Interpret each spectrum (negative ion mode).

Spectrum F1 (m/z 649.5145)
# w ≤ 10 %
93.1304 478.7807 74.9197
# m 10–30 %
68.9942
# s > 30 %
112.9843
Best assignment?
Reads as inorganic or metal-containing ion. (p = 0.65). RT 16.4 min. Energy setting: 21.5.

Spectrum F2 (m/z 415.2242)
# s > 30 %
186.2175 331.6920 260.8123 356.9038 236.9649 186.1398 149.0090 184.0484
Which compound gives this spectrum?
Tentative composition C23H31N2O5-. Another ion of the same compound would help confirm this. Much of the strong signal is not assigned to this ion. RT 16.4 min. Energy setting: 21.5.

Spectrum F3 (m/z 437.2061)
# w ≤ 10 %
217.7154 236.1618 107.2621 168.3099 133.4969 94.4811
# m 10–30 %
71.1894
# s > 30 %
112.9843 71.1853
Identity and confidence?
Tentative composition C23H30N2NaO5-. Another ion of the same compound would help confirm this. RT 16.4 min. Energy setting: 21.5.

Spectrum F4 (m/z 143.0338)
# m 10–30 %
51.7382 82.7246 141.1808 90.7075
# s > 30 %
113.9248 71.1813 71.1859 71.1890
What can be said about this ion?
Reads as inorganic or metal-containing ion. This scan alone may not settle the call. (p = 0.78) The spectrum may be mixed. RT 16.4 min. Energy setting: 21.5.

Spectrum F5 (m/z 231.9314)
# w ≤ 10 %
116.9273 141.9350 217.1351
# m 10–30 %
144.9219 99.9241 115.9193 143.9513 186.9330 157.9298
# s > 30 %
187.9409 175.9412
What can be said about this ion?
Reads as inorganic or metal-containing ion. (p = 0.80). RT 16.5 min. Energy setting: 21.5.

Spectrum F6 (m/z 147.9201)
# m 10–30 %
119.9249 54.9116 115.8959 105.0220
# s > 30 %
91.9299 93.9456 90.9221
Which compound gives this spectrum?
Reads as inorganic or metal-containing ion. (p = 0.80). RT 16.5 min. Energy setting: 21.5.

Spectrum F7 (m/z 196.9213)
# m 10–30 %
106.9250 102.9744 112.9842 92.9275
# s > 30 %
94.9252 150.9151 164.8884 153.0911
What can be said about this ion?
Reads as inorganic or metal-containing ion. (p = 0.80). RT 16.5 min. Energy setting: 21.5.

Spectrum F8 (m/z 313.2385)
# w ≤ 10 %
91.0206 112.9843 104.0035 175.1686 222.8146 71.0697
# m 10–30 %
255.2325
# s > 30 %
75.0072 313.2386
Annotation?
C18H33O4-; most likely C18H34O4 as [M-H]-. No structure assigned. Much of the strong signal is not assigned to this ion. RT 16.5 min. Energy setting: 21.5.

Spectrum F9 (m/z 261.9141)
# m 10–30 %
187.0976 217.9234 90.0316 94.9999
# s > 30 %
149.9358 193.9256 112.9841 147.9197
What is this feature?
Reads as inorganic or metal-containing ion. (p = 0.80). RT 16.5 min. Energy setting: 21.5.

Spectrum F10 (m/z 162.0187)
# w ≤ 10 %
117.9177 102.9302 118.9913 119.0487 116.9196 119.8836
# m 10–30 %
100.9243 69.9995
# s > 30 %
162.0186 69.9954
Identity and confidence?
Reads as inorganic or metal-containing ion. (p = 0.80). RT 16.5 min. Energy setting: 21.5.

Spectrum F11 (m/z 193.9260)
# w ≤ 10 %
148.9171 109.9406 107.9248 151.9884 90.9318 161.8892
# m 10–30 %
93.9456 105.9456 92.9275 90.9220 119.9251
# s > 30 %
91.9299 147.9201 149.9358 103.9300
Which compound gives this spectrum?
Reads as inorganic or metal-containing ion. (p = 0.80). RT 16.5 min. Energy setting: 21.5.

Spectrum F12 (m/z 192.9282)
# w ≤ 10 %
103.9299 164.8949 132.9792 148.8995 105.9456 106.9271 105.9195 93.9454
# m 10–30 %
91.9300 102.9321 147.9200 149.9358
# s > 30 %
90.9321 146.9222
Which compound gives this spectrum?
Reads as inorganic or metal-containing ion. (p = 0.80). RT 16.5 min. Energy setting: 21.5.

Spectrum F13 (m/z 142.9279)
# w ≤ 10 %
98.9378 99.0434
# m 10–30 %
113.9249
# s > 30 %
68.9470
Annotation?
Reads as inorganic or metal-containing ion. (p = 0.80) The spectrum may be mixed. RT 16.5 min. Energy setting: 21.5.

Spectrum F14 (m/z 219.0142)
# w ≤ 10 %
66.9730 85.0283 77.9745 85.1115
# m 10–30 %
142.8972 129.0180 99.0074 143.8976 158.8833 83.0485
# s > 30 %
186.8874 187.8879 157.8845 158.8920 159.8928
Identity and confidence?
Reads as inorganic or metal-containing ion. (p = 0.80) The spectrum may be mixed. RT 16.5 min. Energy setting: 21.5.

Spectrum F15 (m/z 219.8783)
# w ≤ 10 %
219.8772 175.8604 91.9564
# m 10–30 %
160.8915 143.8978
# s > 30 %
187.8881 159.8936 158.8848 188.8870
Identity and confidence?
Reads as inorganic or metal-containing ion. (p = 0.80). RT 16.6 min. Energy setting: 21.5.

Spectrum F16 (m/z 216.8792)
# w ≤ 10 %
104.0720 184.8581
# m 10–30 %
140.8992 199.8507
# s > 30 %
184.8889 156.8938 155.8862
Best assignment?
Reads as inorganic or metal-containing ion. (p = 0.80). RT 16.6 min. Energy setting: 21.5.

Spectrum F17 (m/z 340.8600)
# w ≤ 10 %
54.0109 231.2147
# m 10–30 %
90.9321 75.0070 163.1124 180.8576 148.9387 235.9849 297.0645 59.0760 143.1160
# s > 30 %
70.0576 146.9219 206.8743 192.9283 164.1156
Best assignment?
Reads as inorganic or metal-containing ion. (p = 0.80) The spectrum may be mixed. RT 16.6 min. Energy setting: 21.5.

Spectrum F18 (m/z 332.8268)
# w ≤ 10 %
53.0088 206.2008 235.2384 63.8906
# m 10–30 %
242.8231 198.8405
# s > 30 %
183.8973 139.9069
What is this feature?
Reads as inorganic or metal-containing ion. (p = 0.80). RT 16.6 min. Energy setting: 21.5.

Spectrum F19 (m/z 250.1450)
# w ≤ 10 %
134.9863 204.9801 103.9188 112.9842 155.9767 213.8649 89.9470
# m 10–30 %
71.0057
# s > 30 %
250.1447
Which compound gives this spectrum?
Reads as inorganic or metal-containing ion. This scan alone may not settle the call. (p = 0.78) The spectrum may be mixed. RT 16.6 min. Energy setting: 21.5.

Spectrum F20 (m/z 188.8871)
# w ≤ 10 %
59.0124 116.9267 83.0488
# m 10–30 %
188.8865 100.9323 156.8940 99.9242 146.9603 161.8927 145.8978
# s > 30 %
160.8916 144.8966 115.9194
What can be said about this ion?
Reads as inorganic or metal-containing ion. (p = 0.80). RT 16.6 min. Energy setting: 21.5.

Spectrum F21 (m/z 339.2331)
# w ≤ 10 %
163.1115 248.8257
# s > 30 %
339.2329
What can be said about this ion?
Likely 2,2`-Methylenebis(6-tert-butyl-p-cresol), Cc1cc(Cc2cc(C)cc(C(C)(C)C)c2O)c(O)c(C(C)(C)C)c1 (C23H32O2, [M-H]-). RT 16.6 min. Energy setting: 21.5.

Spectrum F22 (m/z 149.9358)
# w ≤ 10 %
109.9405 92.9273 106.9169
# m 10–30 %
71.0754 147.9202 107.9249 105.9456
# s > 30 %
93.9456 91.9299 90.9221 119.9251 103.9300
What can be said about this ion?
Reads as inorganic or metal-containing ion. (p = 0.80). RT 16.6 min. Energy setting: 21.5.

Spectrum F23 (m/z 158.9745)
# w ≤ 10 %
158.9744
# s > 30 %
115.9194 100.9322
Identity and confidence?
Reads as inorganic or metal-containing ion. (p = 0.80). RT 16.6 min. Energy setting: 21.5.

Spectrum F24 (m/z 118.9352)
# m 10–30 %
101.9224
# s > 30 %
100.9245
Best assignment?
Reads as inorganic or metal-containing ion. This scan alone may not settle the call. (p = 0.78) The spectrum may be mixed. RT 16.6 min. Energy setting: 21.5.

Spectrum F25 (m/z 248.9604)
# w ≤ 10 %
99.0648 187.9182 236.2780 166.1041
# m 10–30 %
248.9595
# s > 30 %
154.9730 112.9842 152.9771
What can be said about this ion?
Reads as inorganic or metal-containing ion. (p = 0.80). RT 16.6 min. Energy setting: 21.5.

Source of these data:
Organism: Solanum lycopersicum
Instrument: Thermo Q Exactive Plus Orbitrap
Preparation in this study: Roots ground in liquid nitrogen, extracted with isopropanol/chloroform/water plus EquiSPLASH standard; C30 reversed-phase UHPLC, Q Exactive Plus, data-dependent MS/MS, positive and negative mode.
Method: C30 reversed phase, negative mode
Material: roots
Extract: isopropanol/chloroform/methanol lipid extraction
Strain: Moneymaker
Treatment: hypoxia (48 h waterlogging)
Study: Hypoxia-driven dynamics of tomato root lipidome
